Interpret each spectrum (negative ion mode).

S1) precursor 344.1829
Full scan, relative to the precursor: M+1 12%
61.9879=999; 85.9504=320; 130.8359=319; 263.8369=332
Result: Ion formula probably C15H26N3O6-. Estimated probability 0.58. Retention time: 6.2 min. Energy setting: 35.

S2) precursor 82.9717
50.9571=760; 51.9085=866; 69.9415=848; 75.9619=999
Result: Likely inorganic or metal-containing ion. Estimated probability 0.65. Retention time: 6.2 min. Energy setting: 35.

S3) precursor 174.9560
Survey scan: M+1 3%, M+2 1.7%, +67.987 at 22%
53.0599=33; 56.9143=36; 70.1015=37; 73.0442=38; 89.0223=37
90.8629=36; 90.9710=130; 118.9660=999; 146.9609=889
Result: Likely calcium adduct ion: CaC3H3O6-. Estimated probability 0.89. Retention time: 6.2 min. Energy setting: 35.

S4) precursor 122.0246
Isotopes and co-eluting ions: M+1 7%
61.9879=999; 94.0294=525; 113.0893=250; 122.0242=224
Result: Ion formula probably C6H4NO2-. This scan alone may not settle the call. Much of the strong signal is not assigned to this ion. Retention time: 6.2 min. Energy setting: 35.

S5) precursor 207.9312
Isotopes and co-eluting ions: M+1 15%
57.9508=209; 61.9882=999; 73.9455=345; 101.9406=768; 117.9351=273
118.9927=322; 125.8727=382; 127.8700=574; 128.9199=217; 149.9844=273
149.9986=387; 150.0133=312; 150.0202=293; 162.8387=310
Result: Likely inorganic or metal-containing ion. Estimated probability 0.65. Retention time: 6.2 min. Energy setting: 35.

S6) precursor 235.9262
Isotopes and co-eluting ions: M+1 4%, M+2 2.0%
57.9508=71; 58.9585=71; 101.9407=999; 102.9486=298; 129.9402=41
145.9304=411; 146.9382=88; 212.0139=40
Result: Likely inorganic or metal-containing ion. Estimated probability 0.80. Retention time: 6.2 min. Energy setting: 35.

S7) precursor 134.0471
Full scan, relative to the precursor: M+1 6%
67.0981=270; 69.0205=271; 107.0360=399 [C4H3N4-]; 126.0634=275; 134.0469=999 [precursor]
Result: Likely formula C5H5N5 ([M-H]-, ion C5H4N5-). Estimated probability 0.77. Retention time: 6.2 min. Energy setting: 35.
Structure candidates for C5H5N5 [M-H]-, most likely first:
- Adenine, Nc1nc[nH]c2ncnc1-2: 0.38
- something else: 0.62

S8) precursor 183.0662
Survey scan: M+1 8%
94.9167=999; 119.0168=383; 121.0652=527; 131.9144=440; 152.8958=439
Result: Ion formula probably C9H11O4-. Much of the strong signal is not assigned to this ion. Retention time: 6.2 min. Energy setting: 35.

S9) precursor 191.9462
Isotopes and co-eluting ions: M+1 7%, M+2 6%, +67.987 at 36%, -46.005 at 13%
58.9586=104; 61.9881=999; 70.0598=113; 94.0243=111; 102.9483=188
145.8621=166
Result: Likely inorganic or metal-containing ion. Estimated probability 0.80. Retention time: 6.2 min. Energy setting: 35.

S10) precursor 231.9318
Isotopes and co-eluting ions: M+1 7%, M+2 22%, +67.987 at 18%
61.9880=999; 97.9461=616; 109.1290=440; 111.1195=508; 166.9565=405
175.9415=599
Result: Likely inorganic or metal-containing ion. This scan alone may not settle the call. Estimated probability 0.78. Retention time: 6.2 min. Energy setting: 35.

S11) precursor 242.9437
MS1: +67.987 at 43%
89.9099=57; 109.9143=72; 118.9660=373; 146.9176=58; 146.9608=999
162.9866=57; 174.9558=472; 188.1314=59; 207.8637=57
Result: Likely inorganic or metal-containing ion. This scan alone may not settle the call. Estimated probability 0.78. Retention time: 6.2 min. Energy setting: 35.

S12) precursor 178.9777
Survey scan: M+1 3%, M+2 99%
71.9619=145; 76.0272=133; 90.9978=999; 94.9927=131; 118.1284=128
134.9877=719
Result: Likely inorganic or metal-containing ion. This scan alone may not settle the call. Estimated probability 0.78. Retention time: 6.2 min. Energy setting: 35.

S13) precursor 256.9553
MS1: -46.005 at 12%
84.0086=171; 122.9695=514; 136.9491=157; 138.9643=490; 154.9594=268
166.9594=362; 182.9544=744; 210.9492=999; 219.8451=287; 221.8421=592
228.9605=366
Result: Likely inorganic or metal-containing ion. Estimated probability 0.80. Retention time: 6.2 min. Energy setting: 35.

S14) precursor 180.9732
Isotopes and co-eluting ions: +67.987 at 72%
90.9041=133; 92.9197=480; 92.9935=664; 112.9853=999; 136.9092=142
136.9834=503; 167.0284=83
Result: Likely inorganic or metal-containing ion. Estimated probability 0.80. Retention time: 6.2 min. Energy setting: 35.

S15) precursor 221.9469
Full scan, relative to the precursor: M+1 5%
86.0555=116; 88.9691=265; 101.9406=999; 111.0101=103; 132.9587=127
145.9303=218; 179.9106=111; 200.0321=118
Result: Likely inorganic or metal-containing ion. Estimated probability 0.80. Retention time: 6.2 min. Energy setting: 35.

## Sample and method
Source: Vibrio cholerae
Instrument: Thermo Fusion Orbitrap
Strain: N16961 background
Method: rp neg
Genotype: wild type
Material: bacterial cells
Run details: sample source: Bacterial origin
Title: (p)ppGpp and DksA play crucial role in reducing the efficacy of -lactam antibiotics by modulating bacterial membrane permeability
